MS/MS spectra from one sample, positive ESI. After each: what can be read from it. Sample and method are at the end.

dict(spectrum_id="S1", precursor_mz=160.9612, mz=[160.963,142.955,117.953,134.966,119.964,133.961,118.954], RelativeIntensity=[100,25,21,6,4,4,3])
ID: Reads as inorganic or metal-containing ion. This scan alone may not settle the call. RT = 6.5 min

dict(spectrum_id="S2", precursor_mz=547.3996, mz=[305.138,306.141,193.012,323.151,113.131,435.285,324.154,436.268,194.010,391.862,524.917,305.093,337.107,463.979], RelativeIntensity=[100,29,16,15,8,8,6,5,4,4,4,4,4,4], assignment=["C17H21O5+","","C9H5O5+","","C8H17+","","","","","","","","",""])
ID: Ion C33H55O6+, likely [M+H]+ of C33H54O6; structure open. This scan alone may not settle the call. RT = 7.1 min.
Chance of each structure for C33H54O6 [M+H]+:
Tris(2-ethylhexyl)trimellitate, CCCCC(CC)COC(=O)c1ccc(C(=O)OCC(CC)CCCC)c(C(=O)OCC(CC)CCCC)c1 (30%)
trioctyl benzene-1,2,4-tricarboxylate, CCCCCCCCOC(=O)c1ccc(C(=O)OCCCCCCCC)c(C(=O)OCCCCCCCC)c1 (11%)
tris(2-methylheptyl) benzene-1,2,4-tricarboxylate, CCCCCC(C)COC(=O)c1ccc(C(=O)OCC(C)CCCCC)c(C(=O)OCC(C)CCCCC)c1 (8%)
CCCCCC(C)COC(=O)c1ccc(C(=O)OCCC(C)CCCC)c(C(=O)OCCCCC(C)CC)c1 (3%)
something else (48%)

dict(spectrum_id="S3", precursor_mz=547.3986, mz=[305.138,323.148,193.009,306.139,113.130,324.152,435.278,114.129,527.022,211.022,237.224,350.884,509.259,501.162], RelativeIntensity=[100,28,24,17,11,8,7,4,4,3,3,3,3,3], assignment=["C17H21O5+","C17H23O6+","","","","","","","","","","","",""])
ID: Ion C33H55O6+, likely [M+H]+ of C33H54O6; structure open. This scan alone may not settle the call. RT = 7.2 min.
Chance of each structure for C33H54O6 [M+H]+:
Tris(2-ethylhexyl)trimellitate, CCCCC(CC)COC(=O)c1ccc(C(=O)OCC(CC)CCCC)c(C(=O)OCC(CC)CCCC)c1 (30%)
trioctyl benzene-1,2,4-tricarboxylate, CCCCCCCCOC(=O)c1ccc(C(=O)OCCCCCCCC)c(C(=O)OCCCCCCCC)c1 (11%)
tris(2-methylheptyl) benzene-1,2,4-tricarboxylate, CCCCCC(C)COC(=O)c1ccc(C(=O)OCC(C)CCCCC)c(C(=O)OCC(C)CCCCC)c1 (8%)
CCCCCC(C)COC(=O)c1ccc(C(=O)OCCC(C)CCCC)c(C(=O)OCCCCC(C)CC)c1 (3%)
something else (48%)

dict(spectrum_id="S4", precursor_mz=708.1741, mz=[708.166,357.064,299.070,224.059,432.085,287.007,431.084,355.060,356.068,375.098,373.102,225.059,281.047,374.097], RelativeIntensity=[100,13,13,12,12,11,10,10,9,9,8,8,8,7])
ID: Formula candidates: C29H35NNaO18+ 0.09. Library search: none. RT = 6.0 min

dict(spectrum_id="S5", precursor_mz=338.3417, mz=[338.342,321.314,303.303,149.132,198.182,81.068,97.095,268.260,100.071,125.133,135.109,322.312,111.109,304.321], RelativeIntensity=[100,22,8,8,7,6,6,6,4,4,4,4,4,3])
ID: Best ion formula, uncertain: C22H44NO+. RT = 5.9 min

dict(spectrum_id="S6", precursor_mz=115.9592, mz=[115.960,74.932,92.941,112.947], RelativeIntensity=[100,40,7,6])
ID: Reads as inorganic or metal-containing ion. This scan alone may not settle the call. RT = 6.7 min

dict(spectrum_id="S7", precursor_mz=680.4796, mz=[663.456,664.457,607.396,495.254,439.201,551.338,337.107,665.458,236.160,608.409,457.755,365.133,664.177,190.900], RelativeIntensity=[100,55,31,29,20,20,17,15,11,10,10,10,10,9], assignment=["C42H64O4P+","","","","C26H32O4P+","","","","","","","","",""])
ID: Likely Tris(2,4-di-tert-butylphenyl)phosphate, CC(C)(C)c1ccc(OP(=O)(Oc2ccc(C(C)(C)C)cc2C(C)(C)C)Oc2ccc(C(C)(C)C)cc2C(C)(C)C)c(C(C)(C)C)c1 (C42H63O4P, [M+NH4]+). RT = 6.3 min.
Chance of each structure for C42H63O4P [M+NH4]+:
Tris(2,4-di-tert-butylphenyl)phosphate, CC(C)(C)c1ccc(OP(=O)(Oc2ccc(C(C)(C)C)cc2C(C)(C)C)Oc2ccc(C(C)(C)C)cc2C(C)(C)C)c(C(C)(C)C)c1 (81%)
something else (19%)

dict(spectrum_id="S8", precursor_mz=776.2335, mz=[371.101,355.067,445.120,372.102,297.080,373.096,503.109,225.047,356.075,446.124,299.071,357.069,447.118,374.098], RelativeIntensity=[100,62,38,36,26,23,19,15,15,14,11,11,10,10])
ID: Reads as siloxane background ion. This scan alone may not settle the call. RT = 6.4 min

dict(spectrum_id="S9", precursor_mz=537.5353, mz=[537.537,282.279,281.294,299.304,283.288,300.310,489.807,490.803,534.476,535.325,164.930,481.291,198.974,435.434], RelativeIntensity=[100,79,30,21,20,14,14,5,5,4,3,3,3,3], assignment=["C34H69N2O2+ precursor","C18H36NO+","C18H37N2+","C18H39N2O+","","","","","","","","","",""])
ID: [M+H]+ of C34H68N2O2; a weak lead is N-[2-(hexadecanoylamino)ethyl]hexadecanamide, CCCCCCCCCCCCCCCC(=O)NCCNC(=O)CCCCCCCCCCCCCCC or something close to it. RT = 6.0 min.
Chance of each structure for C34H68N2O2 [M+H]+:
N-[2-(hexadecanoylamino)ethyl]hexadecanamide, CCCCCCCCCCCCCCCC(=O)NCCNC(=O)CCCCCCCCCCCCCCC (68%)
something else (32%)

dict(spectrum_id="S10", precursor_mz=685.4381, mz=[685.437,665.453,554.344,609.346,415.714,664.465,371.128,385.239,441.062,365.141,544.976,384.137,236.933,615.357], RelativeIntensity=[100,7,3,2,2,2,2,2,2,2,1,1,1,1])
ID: Ion formula C42H63NaO4P+; adduct and structure open. Another ion of the same compound would help confirm this. RT = 6.3 min

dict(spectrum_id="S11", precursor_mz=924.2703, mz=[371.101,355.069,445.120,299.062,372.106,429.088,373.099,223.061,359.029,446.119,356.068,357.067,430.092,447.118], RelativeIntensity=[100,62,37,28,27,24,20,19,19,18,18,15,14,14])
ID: Reads as siloxane background ion. This scan alone may not settle the call. RT = 7.3 min

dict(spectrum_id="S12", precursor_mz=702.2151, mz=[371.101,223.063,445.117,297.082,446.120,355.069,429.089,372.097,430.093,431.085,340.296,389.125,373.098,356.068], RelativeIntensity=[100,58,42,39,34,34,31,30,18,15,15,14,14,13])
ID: Reads as siloxane background ion. RT = 6.1 min

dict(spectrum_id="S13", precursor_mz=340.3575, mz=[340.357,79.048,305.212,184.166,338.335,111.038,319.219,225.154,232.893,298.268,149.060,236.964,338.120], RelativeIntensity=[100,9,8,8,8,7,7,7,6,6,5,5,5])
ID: Best ion formula, uncertain: C22H46NO+. This scan alone may not settle the call. RT = 6.3 min

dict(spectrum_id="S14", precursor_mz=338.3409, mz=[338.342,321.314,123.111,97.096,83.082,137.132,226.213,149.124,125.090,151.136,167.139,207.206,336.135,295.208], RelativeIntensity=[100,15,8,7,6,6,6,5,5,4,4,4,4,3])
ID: A weak lead: FA 22:1 amide, C22H43NO, [M+H]+. RT = 5.9 min

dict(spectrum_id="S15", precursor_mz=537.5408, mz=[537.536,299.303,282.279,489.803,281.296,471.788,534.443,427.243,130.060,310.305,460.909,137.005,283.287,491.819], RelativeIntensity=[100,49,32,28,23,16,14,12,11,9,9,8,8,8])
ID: Ion formula C34H69N2O2+; adduct and structure open. This scan alone may not settle the call. RT = 5.9 min

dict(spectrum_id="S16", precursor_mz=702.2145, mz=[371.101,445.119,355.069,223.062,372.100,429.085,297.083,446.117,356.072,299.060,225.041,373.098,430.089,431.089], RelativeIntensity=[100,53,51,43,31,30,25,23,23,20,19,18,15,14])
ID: Reads as siloxane background ion. RT = 6.1 min

dict(spectrum_id="S17", precursor_mz=680.4810, mz=[663.453,664.458,607.396,551.332,608.394,495.260,665.467,439.211,552.331,496.263,365.134,383.141,666.459,440.201], RelativeIntensity=[100,44,17,16,15,12,9,7,4,4,4,3,3,2], assignment=["C42H64O4P+","","","C34H48O4P+","","C30H40O4P+","","","","","","","",""])
ID: Likely Tris(2,4-di-tert-butylphenyl)phosphate, CC(C)(C)c1ccc(OP(=O)(Oc2ccc(C(C)(C)C)cc2C(C)(C)C)Oc2ccc(C(C)(C)C)cc2C(C)(C)C)c(C(C)(C)C)c1 (C42H63O4P, [M+NH4]+). RT = 6.3 min.
Chance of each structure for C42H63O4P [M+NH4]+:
Tris(2,4-di-tert-butylphenyl)phosphate, CC(C)(C)c1ccc(OP(=O)(Oc2ccc(C(C)(C)C)cc2C(C)(C)C)Oc2ccc(C(C)(C)C)cc2C(C)(C)C)c(C(C)(C)C)c1 (75%)
something else (25%)

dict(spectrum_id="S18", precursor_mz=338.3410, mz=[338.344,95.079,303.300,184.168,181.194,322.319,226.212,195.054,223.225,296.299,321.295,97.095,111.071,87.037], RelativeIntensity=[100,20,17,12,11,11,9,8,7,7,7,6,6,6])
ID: Ion formula C22H44NO+; adduct and structure open. This scan alone may not settle the call. RT = 5.9 min

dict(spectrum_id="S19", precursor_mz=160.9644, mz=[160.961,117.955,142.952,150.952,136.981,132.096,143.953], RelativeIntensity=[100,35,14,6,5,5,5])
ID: Best ion formula, uncertain: CH2N2NaO4S+. RT = 6.4 min

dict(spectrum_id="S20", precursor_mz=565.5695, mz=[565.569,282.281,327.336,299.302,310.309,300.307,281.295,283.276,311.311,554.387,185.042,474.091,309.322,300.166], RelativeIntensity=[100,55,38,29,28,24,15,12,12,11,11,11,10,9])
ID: Ion formula C36H73N2O2+; adduct and structure open. This scan alone may not settle the call. RT = 7.3 min

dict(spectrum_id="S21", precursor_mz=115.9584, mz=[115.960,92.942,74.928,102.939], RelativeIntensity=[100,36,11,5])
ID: Reads as inorganic or metal-containing ion. RT = 6.6 min

dict(spectrum_id="S22", precursor_mz=565.5661, mz=[565.565,282.281,309.326,281.292,299.303,310.310,327.333,330.843,283.279,300.304,328.340,438.929,563.058,151.145], RelativeIntensity=[100,32,29,28,25,21,13,11,10,8,8,5,4,4], assignment=["C36H73N2O2+ precursor","","C20H41N2+","C18H37N2+","C18H39N2O+","C20H40NO+","C20H43N2O+","","","","","","",""])
ID: Best ion formula, uncertain: C36H73N2O2+. RT = 7.3 min.
Chance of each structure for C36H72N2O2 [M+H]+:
N-[2-(hexadecanoylamino)ethyl]octadecanamide, CCCCCCCCCCCCCCCCCC(=O)NCCNC(=O)CCCCCCCCCCCCCCC (40%)
something else (60%)

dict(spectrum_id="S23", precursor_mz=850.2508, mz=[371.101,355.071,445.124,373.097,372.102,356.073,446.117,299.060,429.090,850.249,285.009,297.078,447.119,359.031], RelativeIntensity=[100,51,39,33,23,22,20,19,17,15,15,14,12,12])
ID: Reads as siloxane background ion. This scan alone may not settle the call. RT = 6.8 min

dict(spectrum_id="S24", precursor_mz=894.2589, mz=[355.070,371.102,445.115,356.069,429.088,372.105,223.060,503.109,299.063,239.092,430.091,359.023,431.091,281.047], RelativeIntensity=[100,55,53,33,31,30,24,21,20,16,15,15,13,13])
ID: Reads as siloxane background ion. RT = 6.8 min

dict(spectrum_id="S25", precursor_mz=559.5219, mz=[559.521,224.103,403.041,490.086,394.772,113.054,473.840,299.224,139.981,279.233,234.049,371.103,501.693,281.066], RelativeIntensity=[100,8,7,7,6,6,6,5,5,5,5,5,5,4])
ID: Best ion formula, uncertain: C34H68N2NaO2+. Another ion of the same compound would help confirm this. RT = 5.9 min

dict(spectrum_id="S26", precursor_mz=680.4806, mz=[663.450,664.454,607.388,551.327,495.260,552.328,608.387,439.205,609.404,337.105,665.457,497.276,383.139,480.268], RelativeIntensity=[100,54,50,39,17,17,15,11,11,11,10,9,8,8], assignment=["C42H64O4P+","","C38H56O4P+","C34H48O4P+","C30H40O4P+","","C37H55NO4P+","C26H32O4P+","C38H58O4P+","","","C30H42O4P+","C22H24O4P+","C29H39NO3P+"])
ID: Tentatively Tris(2,4-di-tert-butylphenyl)phosphate, CC(C)(C)c1ccc(OP(=O)(Oc2ccc(C(C)(C)C)cc2C(C)(C)C)Oc2ccc(C(C)(C)C)cc2C(C)(C)C)c(C(C)(C)C)c1 (C42H63O4P, [M+NH4]+). RT = 6.3 min.
Chance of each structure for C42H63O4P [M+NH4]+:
Tris(2,4-di-tert-butylphenyl)phosphate, CC(C)(C)c1ccc(OP(=O)(Oc2ccc(C(C)(C)C)cc2C(C)(C)C)Oc2ccc(C(C)(C)C)cc2C(C)(C)C)c(C(C)(C)C)c1 (62%)
something else (38%)

dict(spectrum_id="S27", precursor_mz=537.5399, mz=[282.279,537.537,299.304,281.293,489.813,283.282,300.325,190.896,381.805,471.786,255.250,507.817,284.282,274.805], RelativeIntensity=[100,97,69,43,23,17,11,9,9,8,8,7,7,7], assignment=["C18H36NO+","C34H69N2O2+ precursor","C18H39N2O+","C18H37N2+","","","C19H42NO+","","","","","","",""])
ID: [M+H]+ of C34H68N2O2; a weak lead is N-[2-(hexadecanoylamino)ethyl]hexadecanamide, CCCCCCCCCCCCCCCC(=O)NCCNC(=O)CCCCCCCCCCCCCCC or something close to it. This scan alone may not settle the call. RT = 5.9 min.
Chance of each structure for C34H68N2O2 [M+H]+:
N-[2-(hexadecanoylamino)ethyl]hexadecanamide, CCCCCCCCCCCCCCCC(=O)NCCNC(=O)CCCCCCCCCCCCCCC (60%)
something else (40%)

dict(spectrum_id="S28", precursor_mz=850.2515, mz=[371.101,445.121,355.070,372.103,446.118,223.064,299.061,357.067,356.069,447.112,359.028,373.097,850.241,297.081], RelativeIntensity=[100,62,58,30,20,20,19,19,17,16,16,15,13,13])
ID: Reads as siloxane background ion. This scan alone may not settle the call. RT = 6.8 min

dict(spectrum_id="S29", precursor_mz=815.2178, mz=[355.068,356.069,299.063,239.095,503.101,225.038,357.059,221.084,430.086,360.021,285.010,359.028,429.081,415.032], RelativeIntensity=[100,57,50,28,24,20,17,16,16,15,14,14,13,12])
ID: Reads as siloxane background ion. RT = 6.8 min

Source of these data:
Organism: Homo sapiens
Acquired on: maXis
Sample: material: urine; clinical group: healthy
Study: DrugMetabolism
